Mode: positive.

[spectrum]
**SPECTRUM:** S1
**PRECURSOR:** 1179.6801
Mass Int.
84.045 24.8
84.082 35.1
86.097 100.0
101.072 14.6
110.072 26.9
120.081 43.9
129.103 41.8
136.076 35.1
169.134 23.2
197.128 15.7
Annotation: By mass alone: 136.076 C8H10NO+, 101.072 C4H9N2O+, 86.097 C5H12N+, 84.082 C5H10N+, 84.045 C4H6NO+. Often a marker: 136.076 (tyrosine immonium), 86.097 (leucine or isoleucine immonium), 84.082 (lysine or pipecolate immonium); isomers are possible. Retention time: 524 s.

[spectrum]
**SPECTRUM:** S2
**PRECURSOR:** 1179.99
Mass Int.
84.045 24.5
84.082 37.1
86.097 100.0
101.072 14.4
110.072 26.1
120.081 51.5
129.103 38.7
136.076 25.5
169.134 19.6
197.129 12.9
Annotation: By mass alone: 169.134 C9H17N2O+, 136.076 C8H10NO+, 101.072 C4H9N2O+, 86.097 C5H12N+, 84.082 C5H10N+, 84.045 C4H6NO+. Often a marker: 136.076 (tyrosine immonium), 86.097 (leucine or isoleucine immonium), 84.082 (lysine or pipecolate immonium); isomers are possible. Retention time: 524 s.

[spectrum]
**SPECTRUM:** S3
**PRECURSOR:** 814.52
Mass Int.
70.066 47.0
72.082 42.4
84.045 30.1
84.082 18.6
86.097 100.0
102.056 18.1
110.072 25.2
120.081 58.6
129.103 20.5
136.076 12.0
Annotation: By mass alone: 136.076 C8H10NO+, 102.056 C4H8NO2+, 86.097 C5H12N+, 84.082 C5H10N+, 84.045 C4H6NO+, 72.082 C4H10N+, 70.066 C4H8N+. Often a marker: 86.097 (leucine or isoleucine immonium), 84.082 (lysine or pipecolate immonium), 84.045 (glutamate or glutamine fragment); isomers are possible. Retention time: 525 s.

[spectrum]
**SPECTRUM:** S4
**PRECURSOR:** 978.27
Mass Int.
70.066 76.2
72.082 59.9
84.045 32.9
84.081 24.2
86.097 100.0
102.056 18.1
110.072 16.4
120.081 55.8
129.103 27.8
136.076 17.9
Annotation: By mass alone: 136.076 C8H10NO+, 110.072 C5H8N3+, 102.056 C4H8NO2+, 86.097 C5H12N+, 84.081 C5H10N+, 84.045 C4H6NO+, 72.082 C4H10N+, 70.066 C4H8N+. Often a marker: 136.076 (tyrosine immonium), 110.072 (histidine immonium), 86.097 (leucine or isoleucine immonium); isomers are possible. Retention time: 526 s.

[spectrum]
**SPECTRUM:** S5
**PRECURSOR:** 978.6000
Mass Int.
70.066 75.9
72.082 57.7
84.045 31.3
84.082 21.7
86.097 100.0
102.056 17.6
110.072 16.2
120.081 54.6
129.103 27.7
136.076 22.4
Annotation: By mass alone: 110.072 C5H8N3+, 102.056 C4H8NO2+, 86.097 C5H12N+, 84.082 C5H10N+, 84.045 C4H6NO+, 72.082 C4H10N+, 70.066 C4H8N+. Often a marker: 110.072 (histidine immonium), 86.097 (leucine or isoleucine immonium), 84.082 (lysine or pipecolate immonium); isomers are possible. Retention time: 526 s.

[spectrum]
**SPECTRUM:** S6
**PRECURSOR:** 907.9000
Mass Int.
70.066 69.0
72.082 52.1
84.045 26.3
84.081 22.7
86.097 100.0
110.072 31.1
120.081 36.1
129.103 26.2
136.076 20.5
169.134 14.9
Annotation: By mass alone: 110.072 C5H8N3+, 86.097 C5H12N+, 84.081 C5H10N+, 84.045 C4H6NO+, 72.082 C4H10N+, 70.066 C4H8N+. Often a marker: 110.072 (histidine immonium), 86.097 (leucine or isoleucine immonium), 84.081 (lysine or pipecolate immonium); isomers are possible. Retention time: 527 s.

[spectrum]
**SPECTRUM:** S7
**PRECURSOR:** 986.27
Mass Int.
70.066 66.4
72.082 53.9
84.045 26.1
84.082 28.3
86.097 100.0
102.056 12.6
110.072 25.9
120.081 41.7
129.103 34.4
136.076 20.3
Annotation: By mass alone: 136.076 C8H10NO+, 102.056 C4H8NO2+, 86.097 C5H12N+, 84.082 C5H10N+, 84.045 C4H6NO+, 72.082 C4H10N+, 70.066 C4H8N+. Often a marker: 136.076 (tyrosine immonium), 86.097 (leucine or isoleucine immonium), 84.082 (lysine or pipecolate immonium); isomers are possible. Retention time: 527 s.

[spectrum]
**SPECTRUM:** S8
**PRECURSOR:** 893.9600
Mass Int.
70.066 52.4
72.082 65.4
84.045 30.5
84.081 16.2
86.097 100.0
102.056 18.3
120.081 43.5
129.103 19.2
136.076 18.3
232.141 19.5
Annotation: By mass alone: 136.076 C8H10NO+, 102.056 C4H8NO2+, 86.097 C5H12N+, 84.081 C5H10N+, 84.045 C4H6NO+, 72.082 C4H10N+, 70.066 C4H8N+. Often a marker: 136.076 (tyrosine immonium), 86.097 (leucine or isoleucine immonium), 84.081 (lysine or pipecolate immonium); isomers are possible. Retention time: 527 s.

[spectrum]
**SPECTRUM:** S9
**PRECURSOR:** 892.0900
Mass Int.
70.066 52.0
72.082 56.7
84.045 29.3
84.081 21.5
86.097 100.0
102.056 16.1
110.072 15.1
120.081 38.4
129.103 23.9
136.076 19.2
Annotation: By mass alone: 136.076 C8H10NO+, 102.056 C4H8NO2+, 86.097 C5H12N+, 84.081 C5H10N+, 84.045 C4H6NO+, 72.082 C4H10N+, 70.066 C4H8N+. Often a marker: 136.076 (tyrosine immonium), 86.097 (leucine or isoleucine immonium), 84.081 (lysine or pipecolate immonium); isomers are possible. Retention time: 528 s.

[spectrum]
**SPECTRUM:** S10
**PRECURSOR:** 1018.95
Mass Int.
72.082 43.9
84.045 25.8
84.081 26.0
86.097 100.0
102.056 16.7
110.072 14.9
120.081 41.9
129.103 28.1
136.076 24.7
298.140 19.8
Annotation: By mass alone: 136.076 C8H10NO+, 102.056 C4H8NO2+, 86.097 C5H12N+, 84.081 C5H10N+, 84.045 C4H6NO+, 72.082 C4H10N+. Often a marker: 136.076 (tyrosine immonium), 86.097 (leucine or isoleucine immonium), 84.081 (lysine or pipecolate immonium); isomers are possible. Retention time: 528 s.

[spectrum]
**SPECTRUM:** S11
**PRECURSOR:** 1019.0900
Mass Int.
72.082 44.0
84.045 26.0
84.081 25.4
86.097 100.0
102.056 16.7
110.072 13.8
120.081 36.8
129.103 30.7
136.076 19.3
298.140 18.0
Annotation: By mass alone: 136.076 C8H10NO+, 102.056 C4H8NO2+, 86.097 C5H12N+, 84.081 C5H10N+, 84.045 C4H6NO+, 72.082 C4H10N+. Often a marker: 136.076 (tyrosine immonium), 86.097 (leucine or isoleucine immonium), 84.081 (lysine or pipecolate immonium); isomers are possible. Retention time: 529 s.

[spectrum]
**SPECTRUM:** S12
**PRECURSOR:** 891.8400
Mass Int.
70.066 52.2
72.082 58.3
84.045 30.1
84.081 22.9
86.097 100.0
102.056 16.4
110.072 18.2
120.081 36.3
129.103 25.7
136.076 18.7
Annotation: By mass alone: 136.076 C8H10NO+, 102.056 C4H8NO2+, 86.097 C5H12N+, 84.081 C5H10N+, 84.045 C4H6NO+, 72.082 C4H10N+, 70.066 C4H8N+. Often a marker: 136.076 (tyrosine immonium), 86.097 (leucine or isoleucine immonium), 84.081 (lysine or pipecolate immonium); isomers are possible. Retention time: 529 s.

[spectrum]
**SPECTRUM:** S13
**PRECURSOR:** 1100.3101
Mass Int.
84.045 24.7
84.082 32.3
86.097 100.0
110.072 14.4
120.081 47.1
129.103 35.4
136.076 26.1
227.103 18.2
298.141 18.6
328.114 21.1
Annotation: By mass alone: 136.076 C8H10NO+, 110.072 C5H8N3+, 86.097 C5H12N+, 84.082 C5H10N+, 84.045 C4H6NO+. Often a marker: 136.076 (tyrosine immonium), 86.097 (leucine or isoleucine immonium), 84.082 (lysine or pipecolate immonium); isomers are possible. Retention time: 530 s.

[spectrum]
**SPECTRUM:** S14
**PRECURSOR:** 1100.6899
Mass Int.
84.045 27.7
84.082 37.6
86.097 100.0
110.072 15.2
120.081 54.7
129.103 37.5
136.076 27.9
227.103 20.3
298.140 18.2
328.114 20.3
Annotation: By mass alone: 136.076 C8H10NO+, 86.097 C5H12N+, 84.082 C5H10N+, 84.045 C4H6NO+. Often a marker: 136.076 (tyrosine immonium), 86.097 (leucine or isoleucine immonium), 84.082 (lysine or pipecolate immonium); isomers are possible. Retention time: 530 s.

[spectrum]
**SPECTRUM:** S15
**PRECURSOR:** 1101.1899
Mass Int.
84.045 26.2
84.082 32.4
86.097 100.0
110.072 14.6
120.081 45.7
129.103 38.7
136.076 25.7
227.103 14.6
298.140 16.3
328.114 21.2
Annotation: By mass alone: 136.076 C8H10NO+, 86.097 C5H12N+, 84.082 C5H10N+, 84.045 C4H6NO+. Often a marker: 136.076 (tyrosine immonium), 86.097 (leucine or isoleucine immonium), 84.082 (lysine or pipecolate immonium); isomers are possible. Retention time: 531 s.

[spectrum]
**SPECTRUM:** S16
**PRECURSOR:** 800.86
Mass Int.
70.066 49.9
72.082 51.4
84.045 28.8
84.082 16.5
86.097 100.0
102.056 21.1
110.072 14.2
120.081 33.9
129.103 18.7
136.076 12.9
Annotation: By mass alone: 136.076 C8H10NO+, 102.056 C4H8NO2+, 86.097 C5H12N+, 84.082 C5H10N+, 84.045 C4H6NO+, 72.082 C4H10N+, 70.066 C4H8N+. Often a marker: 86.097 (leucine or isoleucine immonium), 84.082 (lysine or pipecolate immonium), 84.045 (glutamate or glutamine fragment); isomers are possible. Retention time: 531 s.

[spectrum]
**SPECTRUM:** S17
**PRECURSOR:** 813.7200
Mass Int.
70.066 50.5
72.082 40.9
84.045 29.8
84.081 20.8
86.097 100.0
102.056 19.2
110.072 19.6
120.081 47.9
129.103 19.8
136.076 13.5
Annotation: By mass alone: 136.076 C8H10NO+, 102.056 C4H8NO2+, 86.097 C5H12N+, 84.081 C5H10N+, 84.045 C4H6NO+, 72.082 C4H10N+, 70.066 C4H8N+. Often a marker: 86.097 (leucine or isoleucine immonium), 84.081 (lysine or pipecolate immonium), 84.045 (glutamate or glutamine fragment); isomers are possible. Retention time: 531 s.

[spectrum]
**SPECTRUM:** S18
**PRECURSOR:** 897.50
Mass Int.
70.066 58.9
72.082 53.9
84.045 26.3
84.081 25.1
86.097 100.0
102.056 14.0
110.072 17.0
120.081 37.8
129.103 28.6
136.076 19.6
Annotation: By mass alone: 136.076 C8H10NO+, 102.056 C4H8NO2+, 86.097 C5H12N+, 84.081 C5H10N+, 84.045 C4H6NO+, 72.082 C4H10N+, 70.066 C4H8N+. Often a marker: 136.076 (tyrosine immonium), 86.097 (leucine or isoleucine immonium), 84.081 (lysine or pipecolate immonium); isomers are possible. Retention time: 531 s.

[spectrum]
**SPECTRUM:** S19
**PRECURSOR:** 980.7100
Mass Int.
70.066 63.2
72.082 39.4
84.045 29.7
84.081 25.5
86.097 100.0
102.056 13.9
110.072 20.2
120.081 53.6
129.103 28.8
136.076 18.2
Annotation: By mass alone: 110.072 C5H8N3+, 102.056 C4H8NO2+, 86.097 C5H12N+, 84.081 C5H10N+, 84.045 C4H6NO+, 72.082 C4H10N+, 70.066 C4H8N+. Often a marker: 110.072 (histidine immonium), 86.097 (leucine or isoleucine immonium), 84.081 (lysine or pipecolate immonium); isomers are possible. Retention time: 532 s.

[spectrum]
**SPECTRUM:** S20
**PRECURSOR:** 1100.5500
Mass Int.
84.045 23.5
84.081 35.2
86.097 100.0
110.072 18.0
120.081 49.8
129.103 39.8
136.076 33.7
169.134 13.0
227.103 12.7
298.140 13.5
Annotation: By mass alone: 169.134 C9H17N2O+, 136.076 C8H10NO+, 86.097 C5H12N+, 84.081 C5H10N+, 84.045 C4H6NO+. Often a marker: 136.076 (tyrosine immonium), 86.097 (leucine or isoleucine immonium), 84.081 (lysine or pipecolate immonium); isomers are possible. Retention time: 532 s.

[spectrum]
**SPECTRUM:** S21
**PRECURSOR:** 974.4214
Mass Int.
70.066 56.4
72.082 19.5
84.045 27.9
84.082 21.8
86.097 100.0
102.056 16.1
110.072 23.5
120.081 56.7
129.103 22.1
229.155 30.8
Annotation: By mass alone: 102.056 C4H8NO2+, 86.097 C5H12N+, 84.082 C5H10N+, 84.045 C4H6NO+, 72.082 C4H10N+, 70.066 C4H8N+. Often a marker: 86.097 (leucine or isoleucine immonium), 84.082 (lysine or pipecolate immonium), 84.045 (glutamate or glutamine fragment); isomers are possible. Retention time: 533 s.

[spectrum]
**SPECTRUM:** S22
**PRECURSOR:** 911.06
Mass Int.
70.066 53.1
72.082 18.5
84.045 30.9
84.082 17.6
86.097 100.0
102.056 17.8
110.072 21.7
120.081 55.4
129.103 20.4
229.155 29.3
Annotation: By mass alone: 102.056 C4H8NO2+, 86.097 C5H12N+, 84.082 C5H10N+, 84.045 C4H6NO+, 72.082 C4H10N+, 70.066 C4H8N+. Often a marker: 86.097 (leucine or isoleucine immonium), 84.082 (lysine or pipecolate immonium), 84.045 (glutamate or glutamine fragment); isomers are possible. Retention time: 533 s.

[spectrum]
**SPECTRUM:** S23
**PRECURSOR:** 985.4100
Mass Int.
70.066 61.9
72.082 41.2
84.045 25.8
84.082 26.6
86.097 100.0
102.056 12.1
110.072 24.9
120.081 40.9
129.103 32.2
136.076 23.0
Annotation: By mass alone: 136.076 C8H10NO+, 102.056 C4H8NO2+, 86.097 C5H12N+, 84.082 C5H10N+, 84.045 C4H6NO+, 72.082 C4H10N+, 70.066 C4H8N+. Often a marker: 136.076 (tyrosine immonium), 86.097 (leucine or isoleucine immonium), 84.082 (lysine or pipecolate immonium); isomers are possible. Retention time: 533 s.

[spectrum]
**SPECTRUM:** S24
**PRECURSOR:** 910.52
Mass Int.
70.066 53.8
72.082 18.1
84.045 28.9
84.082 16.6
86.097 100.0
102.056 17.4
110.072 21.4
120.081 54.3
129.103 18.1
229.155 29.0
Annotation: By mass alone: 102.056 C4H8NO2+, 86.097 C5H12N+, 84.082 C5H10N+, 84.045 C4H6NO+, 72.082 C4H10N+, 70.066 C4H8N+. Often a marker: 86.097 (leucine or isoleucine immonium), 84.082 (lysine or pipecolate immonium), 84.045 (glutamate or glutamine fragment); isomers are possible. Retention time: 533 s.

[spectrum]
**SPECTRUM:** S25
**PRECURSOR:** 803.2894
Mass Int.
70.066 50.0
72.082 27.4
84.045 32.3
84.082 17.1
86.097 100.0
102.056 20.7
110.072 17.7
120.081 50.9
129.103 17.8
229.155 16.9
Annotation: By mass alone: 110.072 C5H8N3+, 102.056 C4H8NO2+, 86.097 C5H12N+, 84.082 C5H10N+, 84.045 C4H6NO+, 72.082 C4H10N+, 70.066 C4H8N+. Often a marker: 110.072 (histidine immonium), 86.097 (leucine or isoleucine immonium), 84.082 (lysine or pipecolate immonium); isomers are possible. Retention time: 533 s.

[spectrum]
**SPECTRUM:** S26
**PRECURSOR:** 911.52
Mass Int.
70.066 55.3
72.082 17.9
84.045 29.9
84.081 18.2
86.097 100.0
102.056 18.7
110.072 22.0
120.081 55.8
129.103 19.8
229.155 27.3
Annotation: By mass alone: 102.056 C4H8NO2+, 86.097 C5H12N+, 84.081 C5H10N+, 84.045 C4H6NO+, 72.082 C4H10N+, 70.066 C4H8N+. Often a marker: 86.097 (leucine or isoleucine immonium), 84.081 (lysine or pipecolate immonium), 84.045 (glutamate or glutamine fragment); isomers are possible. Retention time: 534 s.

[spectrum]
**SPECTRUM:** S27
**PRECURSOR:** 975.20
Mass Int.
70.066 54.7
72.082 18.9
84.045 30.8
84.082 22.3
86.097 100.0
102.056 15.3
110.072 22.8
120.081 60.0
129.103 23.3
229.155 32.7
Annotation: By mass alone: 102.056 C4H8NO2+, 86.097 C5H12N+, 84.082 C5H10N+, 84.045 C4H6NO+, 72.082 C4H10N+, 70.066 C4H8N+. Often a marker: 86.097 (leucine or isoleucine immonium), 84.082 (lysine or pipecolate immonium), 84.045 (glutamate or glutamine fragment); isomers are possible. Retention time: 534 s.

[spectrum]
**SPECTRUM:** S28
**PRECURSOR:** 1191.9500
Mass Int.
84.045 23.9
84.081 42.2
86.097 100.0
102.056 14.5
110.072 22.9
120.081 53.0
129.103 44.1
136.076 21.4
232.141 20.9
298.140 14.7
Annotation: By mass alone: 136.076 C8H10NO+, 110.072 C5H8N3+, 102.056 C4H8NO2+, 86.097 C5H12N+, 84.081 C5H10N+, 84.045 C4H6NO+. Often a marker: 136.076 (tyrosine immonium), 110.072 (histidine immonium), 86.097 (leucine or isoleucine immonium); isomers are possible. Retention time: 534 s.

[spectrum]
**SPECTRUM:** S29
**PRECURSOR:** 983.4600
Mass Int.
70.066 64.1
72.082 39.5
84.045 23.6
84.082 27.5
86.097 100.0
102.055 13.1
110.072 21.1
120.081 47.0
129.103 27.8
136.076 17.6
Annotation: By mass alone: 136.076 C8H10NO+, 102.055 C4H8NO2+, 86.097 C5H12N+, 84.082 C5H10N+, 84.045 C4H6NO+, 72.082 C4H10N+, 70.066 C4H8N+. Often a marker: 136.076 (tyrosine immonium), 86.097 (leucine or isoleucine immonium), 84.082 (lysine or pipecolate immonium); isomers are possible. Retention time: 535 s.

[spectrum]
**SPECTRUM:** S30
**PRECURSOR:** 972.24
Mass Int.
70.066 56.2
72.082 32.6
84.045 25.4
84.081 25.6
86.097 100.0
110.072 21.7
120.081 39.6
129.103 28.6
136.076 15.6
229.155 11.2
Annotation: By mass alone: 136.076 C8H10NO+, 110.072 C5H8N3+, 86.097 C5H12N+, 84.081 C5H10N+, 84.045 C4H6NO+, 72.082 C4H10N+, 70.066 C4H8N+. Often a marker: 136.076 (tyrosine immonium), 110.072 (histidine immonium), 86.097 (leucine or isoleucine immonium); isomers are possible. Retention time: 535 s.

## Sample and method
Organism or sample type: Nostoc punctiforme
MS platform: Q Exactive
Preparation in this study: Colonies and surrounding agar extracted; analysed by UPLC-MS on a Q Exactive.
This injection: strain: ATCC 29133 (PCC 73102); genotype: pks2 knockout
Project: Nostoc punctiforme ATCC 29133
Repository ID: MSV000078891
